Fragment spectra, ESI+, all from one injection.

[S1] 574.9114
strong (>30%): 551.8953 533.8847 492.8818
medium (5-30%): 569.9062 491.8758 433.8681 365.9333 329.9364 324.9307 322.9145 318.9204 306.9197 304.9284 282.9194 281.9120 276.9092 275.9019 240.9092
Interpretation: Likely inorganic or metal-containing ion. Eluted at 11.0 min.

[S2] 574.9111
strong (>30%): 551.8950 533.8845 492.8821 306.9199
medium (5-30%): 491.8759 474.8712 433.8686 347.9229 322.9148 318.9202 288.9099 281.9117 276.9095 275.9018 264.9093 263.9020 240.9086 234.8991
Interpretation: Likely inorganic or metal-containing ion. Eluted at 11.4 min.

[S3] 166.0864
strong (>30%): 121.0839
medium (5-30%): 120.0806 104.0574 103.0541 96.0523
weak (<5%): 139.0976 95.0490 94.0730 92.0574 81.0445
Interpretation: The ion is C9H12NO2+. Much of the strong signal is not assigned to this ion. Eluted at 11.2 min.

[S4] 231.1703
strong (>30%): 86.0963 [C5H12N+] 72.0806 [C4H10N+]
medium (5-30%): 69.0697 [C5H9+] 55.0541 [C4H7+]
weak (<5%): 231.1711 [C11H23N2O3+ (precursor)] 162.0445 75.9977
Interpretation: [M+H]+ of C11H22N2O3; a weak lead is H-Ile-Val-OH, CCC(C)C(N)C(=O)NC(C(=O)O)C(C)C or something close to it. Class: Carboxylic acids and derivatives. Eluted at 11.0 min.
Ranked candidates for C11H22N2O3 [M+H]+: H-Ile-Val-OH, CCC(C)C(N)C(=O)NC(C(=O)O)C(C)C 29%; Leucylvaline, CC(C)CC(N)C(=O)NC(C(=O)O)C(C)C 6%; something else 65%

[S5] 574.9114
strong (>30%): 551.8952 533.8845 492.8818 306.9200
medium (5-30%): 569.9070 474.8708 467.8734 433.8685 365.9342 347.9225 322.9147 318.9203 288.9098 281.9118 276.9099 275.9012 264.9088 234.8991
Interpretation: Likely inorganic or metal-containing ion. Eluted at 11.3 min.

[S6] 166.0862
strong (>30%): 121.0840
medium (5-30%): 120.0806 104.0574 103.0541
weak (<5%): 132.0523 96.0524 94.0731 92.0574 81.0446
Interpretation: The ion is C9H12NO2+. Much of the strong signal is not assigned to this ion. Eluted at 11.1 min.

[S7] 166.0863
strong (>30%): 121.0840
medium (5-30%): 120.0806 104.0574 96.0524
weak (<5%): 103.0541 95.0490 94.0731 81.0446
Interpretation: The ion is C9H12NO2+. Much of the strong signal is not assigned to this ion. Eluted at 11.0 min.

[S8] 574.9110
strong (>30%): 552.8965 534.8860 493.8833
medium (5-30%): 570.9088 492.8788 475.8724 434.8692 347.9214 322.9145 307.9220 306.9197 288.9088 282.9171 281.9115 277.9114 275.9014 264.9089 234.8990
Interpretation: Likely inorganic or metal-containing ion. Eluted at 11.1 min.

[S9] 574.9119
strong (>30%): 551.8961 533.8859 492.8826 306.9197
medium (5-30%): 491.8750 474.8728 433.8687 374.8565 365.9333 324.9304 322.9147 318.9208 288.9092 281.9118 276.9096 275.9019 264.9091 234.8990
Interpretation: Likely inorganic or metal-containing ion. Eluted at 11.0 min.

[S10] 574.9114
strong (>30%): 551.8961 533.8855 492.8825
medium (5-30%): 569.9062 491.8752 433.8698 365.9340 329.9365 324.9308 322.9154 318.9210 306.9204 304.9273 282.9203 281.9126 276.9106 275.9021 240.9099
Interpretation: Likely inorganic or metal-containing ion. Eluted at 11.2 min.

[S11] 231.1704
strong (>30%): 86.0963 [C5H12N+] 72.0806 [C4H10N+]
medium (5-30%): 69.0698 [C5H9+] 55.0542 [C4H7+]
weak (<5%): 231.1702 [C11H23N2O3+ (precursor)] 132.1019 118.0864 117.9840
Interpretation: [M+H]+ of C11H22N2O3; a weak lead is H-Ile-Val-OH, CCC(C)C(N)C(=O)NC(C(=O)O)C(C)C or something close to it. Class: Carboxylic acids and derivatives. Eluted at 11.0 min.
Ranked candidates for C11H22N2O3 [M+H]+: H-Ile-Val-OH, CCC(C)C(N)C(=O)NC(C(=O)O)C(C)C 29%; Leucylvaline, CC(C)CC(N)C(=O)NC(C(=O)O)C(C)C 6%; something else 65%

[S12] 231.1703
strong (>30%): 86.0962 [C5H12N+] 72.0806 [C4H10N+]
medium (5-30%): 69.0697 [C5H9+] 55.0542 [C4H7+]
weak (<5%): 231.1710 [C11H23N2O3+ (precursor)] 159.1100 78.9112 70.9770 70.0158
Interpretation: [M+H]+ of C11H22N2O3; a weak lead is H-Ile-Val-OH, CCC(C)C(N)C(=O)NC(C(=O)O)C(C)C or something close to it. Class: Carboxylic acids and derivatives. Eluted at 11.1 min.
Ranked candidates for C11H22N2O3 [M+H]+: H-Ile-Val-OH, CCC(C)C(N)C(=O)NC(C(=O)O)C(C)C 29%; Leucylvaline, CC(C)CC(N)C(=O)NC(C(=O)O)C(C)C 6%; something else 65%

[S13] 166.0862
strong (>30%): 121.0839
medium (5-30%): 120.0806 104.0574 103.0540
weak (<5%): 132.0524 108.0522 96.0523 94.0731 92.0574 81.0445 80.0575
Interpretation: The ion is C9H12NO2+. Much of the strong signal is not assigned to this ion. Eluted at 11.4 min.

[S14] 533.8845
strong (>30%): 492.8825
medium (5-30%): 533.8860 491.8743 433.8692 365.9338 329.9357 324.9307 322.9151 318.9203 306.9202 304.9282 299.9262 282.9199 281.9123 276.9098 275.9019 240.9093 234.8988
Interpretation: Likely inorganic or metal-containing ion. Eluted at 11.2 min.

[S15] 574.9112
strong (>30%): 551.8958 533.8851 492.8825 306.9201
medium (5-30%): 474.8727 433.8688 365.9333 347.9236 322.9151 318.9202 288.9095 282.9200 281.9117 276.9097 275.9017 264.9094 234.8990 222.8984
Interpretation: Likely inorganic or metal-containing ion. Eluted at 11.1 min.

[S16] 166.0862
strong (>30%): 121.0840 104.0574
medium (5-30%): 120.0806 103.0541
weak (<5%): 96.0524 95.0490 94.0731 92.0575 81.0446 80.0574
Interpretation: The ion is C9H12NO2+. Much of the strong signal is not assigned to this ion. Eluted at 11.1 min.

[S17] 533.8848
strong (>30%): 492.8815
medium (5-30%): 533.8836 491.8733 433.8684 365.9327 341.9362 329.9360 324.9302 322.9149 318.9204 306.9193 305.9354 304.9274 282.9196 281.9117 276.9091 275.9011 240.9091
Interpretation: Likely inorganic or metal-containing ion. Eluted at 11.1 min.

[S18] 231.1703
strong (>30%): 86.0963 [C5H12N+] 72.0807 [C4H10N+]
medium (5-30%): 69.0697 [C5H9+]
weak (<5%): 231.1702 [C11H23N2O3+ (precursor)] 132.1016 112.1036 55.0543 [C4H7+]
Interpretation: [M+H]+ of C11H22N2O3; a weak lead is H-Ile-Val-OH, CCC(C)C(N)C(=O)NC(C(=O)O)C(C)C or something close to it. Class: Carboxylic acids and derivatives. Eluted at 11.4 min.
Ranked candidates for C11H22N2O3 [M+H]+: H-Ile-Val-OH, CCC(C)C(N)C(=O)NC(C(=O)O)C(C)C 29%; Leucylvaline, CC(C)CC(N)C(=O)NC(C(=O)O)C(C)C 6%; something else 65%

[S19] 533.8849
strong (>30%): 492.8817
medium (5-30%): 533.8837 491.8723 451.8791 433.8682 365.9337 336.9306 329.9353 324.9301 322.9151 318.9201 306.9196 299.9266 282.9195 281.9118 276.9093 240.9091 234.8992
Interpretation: Likely inorganic or metal-containing ion. Eluted at 11.3 min.

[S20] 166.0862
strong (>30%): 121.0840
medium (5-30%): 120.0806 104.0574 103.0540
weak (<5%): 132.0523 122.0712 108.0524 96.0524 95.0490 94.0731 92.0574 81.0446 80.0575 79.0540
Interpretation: The ion is C9H12NO2+. Much of the strong signal is not assigned to this ion. Eluted at 11.3 min.

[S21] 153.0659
strong (>30%): 153.0660 [C7H9N2O2+ (precursor)] 92.0494 [C6H6N+ loss of CH3NO2]
medium (5-30%): 126.0550 [C6H8NO2+ loss of HCN] 110.0601 [C6H8NO+ loss of HNCO] 108.0444 [C6H6NO+ loss of CH3NO] 80.0495 [C5H6N+ loss of C2H3NO2] 53.0386 [C4H5+]
weak (<5%): 136.0394 [C7H6NO2+ loss of NH3] 135.0918 96.0445 [C5H6NO+ loss of C2H3NO] 95.0127 [C5H3O2+ loss of C2H6N2] 83.0310 62.0553 58.9171 55.9150
Interpretation: Likely N1-Methyl-4-pyridone-3-carboxamide, Cn1ccc(=O)c(C(N)=O)c1 (C7H8N2O2, [M+H]+). Eluted at 11.2 min.
Ranked candidates for C7H8N2O2 [M+H]+: N1-Methyl-4-pyridone-3-carboxamide, Cn1ccc(=O)c(C(N)=O)c1 76%; N1-Methyl-2-pyridone-5-carboxamide, Cn1cc(C(N)=O)ccc1=O 19%; something else 5%

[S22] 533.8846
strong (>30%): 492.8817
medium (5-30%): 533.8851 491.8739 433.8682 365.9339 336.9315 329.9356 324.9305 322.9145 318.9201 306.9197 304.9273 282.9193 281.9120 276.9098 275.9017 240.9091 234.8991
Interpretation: Likely inorganic or metal-containing ion. Eluted at 11.1 min.

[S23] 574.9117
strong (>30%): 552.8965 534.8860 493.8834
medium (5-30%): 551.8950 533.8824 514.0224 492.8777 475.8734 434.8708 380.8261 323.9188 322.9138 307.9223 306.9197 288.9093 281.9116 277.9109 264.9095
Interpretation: Likely inorganic or metal-containing ion. Eluted at 11.2 min.

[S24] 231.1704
strong (>30%): 86.0963 [C5H12N+] 72.0806 [C4H10N+]
medium (5-30%): 69.0697 [C5H9+] 55.0542 [C4H7+]
weak (<5%): 231.1704 [C11H23N2O3+ (precursor)] 212.1274 154.9517 132.1017 120.1249 118.0863 [C5H12NO2+]
Interpretation: [M+H]+ of C11H22N2O3; a weak lead is H-Ile-Val-OH, CCC(C)C(N)C(=O)NC(C(=O)O)C(C)C or something close to it. Class: Carboxylic acids and derivatives. Eluted at 11.2 min.
Ranked candidates for C11H22N2O3 [M+H]+: H-Ile-Val-OH, CCC(C)C(N)C(=O)NC(C(=O)O)C(C)C 29%; Leucylvaline, CC(C)CC(N)C(=O)NC(C(=O)O)C(C)C 6%; something else 65%

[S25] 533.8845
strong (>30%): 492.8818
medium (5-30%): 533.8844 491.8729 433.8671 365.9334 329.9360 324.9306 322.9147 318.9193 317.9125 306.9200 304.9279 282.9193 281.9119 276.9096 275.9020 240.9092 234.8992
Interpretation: Likely inorganic or metal-containing ion. Eluted at 11.0 min.

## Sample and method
Acquired on: Orbitrap Fusion Lumos
Preparation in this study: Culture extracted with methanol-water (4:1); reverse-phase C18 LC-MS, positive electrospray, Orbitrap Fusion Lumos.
Extract: methanol-water (4:1)
Treatment: cholic acid and deoxycholic acid without GR-7
Method: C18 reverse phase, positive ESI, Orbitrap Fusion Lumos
Run type: medium control
Material: culture
Data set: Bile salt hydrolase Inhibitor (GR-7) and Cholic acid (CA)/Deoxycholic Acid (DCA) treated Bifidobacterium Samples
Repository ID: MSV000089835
